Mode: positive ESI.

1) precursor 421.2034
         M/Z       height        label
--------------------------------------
     50.9807        0.033
     84.9590        0.038
    106.0895        0.041
    227.2007        0.557 C14H27O2+ loss of C3H7NaO8
    380.9056        0.261
    421.2029        1.000 C17H34NaO10+ precursor
ID: Likely formula C17H34O10 ([M+Na]+, ion C17H34NaO10+). This ion alone may not settle the call. Estimated probability 0.82. Retention 8.5 min.

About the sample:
MS platform: Q Exactive
Study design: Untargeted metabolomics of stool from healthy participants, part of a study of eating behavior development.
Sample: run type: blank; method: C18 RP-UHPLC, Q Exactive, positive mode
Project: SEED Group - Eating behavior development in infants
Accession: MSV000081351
